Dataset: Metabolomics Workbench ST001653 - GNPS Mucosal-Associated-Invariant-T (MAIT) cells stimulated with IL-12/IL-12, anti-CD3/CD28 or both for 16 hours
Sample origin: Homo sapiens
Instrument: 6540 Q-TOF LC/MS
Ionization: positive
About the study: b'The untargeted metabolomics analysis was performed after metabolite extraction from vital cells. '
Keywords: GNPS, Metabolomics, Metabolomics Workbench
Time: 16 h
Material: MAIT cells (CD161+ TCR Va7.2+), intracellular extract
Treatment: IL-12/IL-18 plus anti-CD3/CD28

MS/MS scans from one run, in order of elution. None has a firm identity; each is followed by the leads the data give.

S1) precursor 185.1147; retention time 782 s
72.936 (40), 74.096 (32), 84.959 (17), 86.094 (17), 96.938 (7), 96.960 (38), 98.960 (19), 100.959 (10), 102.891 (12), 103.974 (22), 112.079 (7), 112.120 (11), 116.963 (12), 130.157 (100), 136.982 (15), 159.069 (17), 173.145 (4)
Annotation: Ion formula probably C8H18NaO3+. This ion alone may not settle the call. Much of the strong signal is not assigned to this ion.

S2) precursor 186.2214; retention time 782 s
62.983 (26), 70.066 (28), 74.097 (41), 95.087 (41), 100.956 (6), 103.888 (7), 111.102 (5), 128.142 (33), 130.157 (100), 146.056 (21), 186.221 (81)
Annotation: Ion formula C12H28N+; adduct and structure open.

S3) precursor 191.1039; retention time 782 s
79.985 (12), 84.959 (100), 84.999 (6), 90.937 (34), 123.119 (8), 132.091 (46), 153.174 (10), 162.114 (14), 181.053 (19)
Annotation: Ion formula probably C10H16NaO2+. This scan alone may not settle the call. Much of the strong signal is not assigned to this ion.

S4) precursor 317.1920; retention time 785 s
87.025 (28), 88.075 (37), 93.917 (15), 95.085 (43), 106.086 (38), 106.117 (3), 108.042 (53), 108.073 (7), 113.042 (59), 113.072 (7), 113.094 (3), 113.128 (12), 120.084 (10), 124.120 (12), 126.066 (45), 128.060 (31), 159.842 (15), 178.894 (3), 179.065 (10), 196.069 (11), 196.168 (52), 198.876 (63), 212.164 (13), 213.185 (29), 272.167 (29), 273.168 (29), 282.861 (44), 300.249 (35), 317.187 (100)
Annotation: Small ions: 126.066 C5H8N3O+, 106.086 C4H12NO2+, 95.085 C7H11+, 88.075 C4H10NO+.

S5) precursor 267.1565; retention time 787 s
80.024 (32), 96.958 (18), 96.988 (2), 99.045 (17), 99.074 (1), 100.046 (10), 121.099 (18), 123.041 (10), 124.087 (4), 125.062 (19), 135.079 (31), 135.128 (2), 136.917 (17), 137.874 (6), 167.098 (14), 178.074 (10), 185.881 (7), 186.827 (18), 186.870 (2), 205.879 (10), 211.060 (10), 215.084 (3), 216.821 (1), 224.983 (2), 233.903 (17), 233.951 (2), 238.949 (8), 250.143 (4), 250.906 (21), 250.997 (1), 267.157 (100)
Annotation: Precursor loses C6H10O4 to 121.099. Small ions: 124.087 C6H10N3+, 99.045 C5H7O2+.

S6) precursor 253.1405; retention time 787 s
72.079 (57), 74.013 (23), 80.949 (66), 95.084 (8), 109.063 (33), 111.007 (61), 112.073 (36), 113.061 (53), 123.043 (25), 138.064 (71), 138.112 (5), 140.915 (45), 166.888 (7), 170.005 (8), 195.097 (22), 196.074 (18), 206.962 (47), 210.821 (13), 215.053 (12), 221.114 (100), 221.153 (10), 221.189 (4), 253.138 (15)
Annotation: Ion formula probably C12H22NaO4+.

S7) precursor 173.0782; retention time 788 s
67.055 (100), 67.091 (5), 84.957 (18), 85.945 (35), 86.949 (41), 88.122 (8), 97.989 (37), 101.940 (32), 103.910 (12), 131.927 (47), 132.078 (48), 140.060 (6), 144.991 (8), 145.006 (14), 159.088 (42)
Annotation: Reads as inorganic or metal-containing ion. This scan alone may not settle the call.

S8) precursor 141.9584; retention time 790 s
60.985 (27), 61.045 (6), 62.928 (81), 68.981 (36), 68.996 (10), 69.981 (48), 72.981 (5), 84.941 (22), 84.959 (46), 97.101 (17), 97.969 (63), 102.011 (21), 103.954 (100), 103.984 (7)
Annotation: Reads as inorganic or metal-containing ion.

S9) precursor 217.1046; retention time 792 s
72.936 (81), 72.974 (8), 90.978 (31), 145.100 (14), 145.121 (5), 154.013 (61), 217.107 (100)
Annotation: Small ions: 145.100 C11H13+.

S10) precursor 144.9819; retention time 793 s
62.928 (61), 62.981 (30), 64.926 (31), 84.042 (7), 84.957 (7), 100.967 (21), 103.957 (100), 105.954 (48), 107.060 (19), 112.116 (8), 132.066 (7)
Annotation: Reads as inorganic or metal-containing ion.

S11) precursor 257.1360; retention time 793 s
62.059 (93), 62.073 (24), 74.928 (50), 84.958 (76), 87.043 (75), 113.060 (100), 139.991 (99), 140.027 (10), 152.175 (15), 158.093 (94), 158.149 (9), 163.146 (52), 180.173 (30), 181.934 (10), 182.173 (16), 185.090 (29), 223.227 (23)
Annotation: Small ions: 87.043 C4H7O2+.

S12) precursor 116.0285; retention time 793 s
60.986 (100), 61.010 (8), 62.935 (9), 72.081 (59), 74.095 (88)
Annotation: Unassigned.

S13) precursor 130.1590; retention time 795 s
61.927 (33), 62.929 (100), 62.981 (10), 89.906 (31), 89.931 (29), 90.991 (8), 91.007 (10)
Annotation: Ion formula C8H20N+; adduct and structure open. Much of the strong signal is not assigned to this ion.

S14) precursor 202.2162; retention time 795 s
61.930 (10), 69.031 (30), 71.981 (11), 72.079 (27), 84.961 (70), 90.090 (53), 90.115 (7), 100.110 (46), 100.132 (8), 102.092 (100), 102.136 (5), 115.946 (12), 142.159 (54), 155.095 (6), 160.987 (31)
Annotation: Likely formula C12H27NO ([M+H]+, ion C12H28NO+).

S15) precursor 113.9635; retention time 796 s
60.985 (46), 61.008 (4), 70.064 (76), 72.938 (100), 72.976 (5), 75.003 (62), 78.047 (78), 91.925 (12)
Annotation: Reads as inorganic or metal-containing ion.

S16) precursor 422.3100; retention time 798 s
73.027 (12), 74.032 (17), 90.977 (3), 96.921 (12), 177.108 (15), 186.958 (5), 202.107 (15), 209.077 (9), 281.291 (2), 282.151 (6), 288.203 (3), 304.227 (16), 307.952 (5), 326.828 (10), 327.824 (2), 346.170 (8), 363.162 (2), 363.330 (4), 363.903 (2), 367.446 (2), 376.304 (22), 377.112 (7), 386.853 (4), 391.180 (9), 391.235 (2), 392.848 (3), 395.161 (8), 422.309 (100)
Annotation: Precursor loses CH2O2 to 376.304. Small ions: 73.027 C3H5O2+.
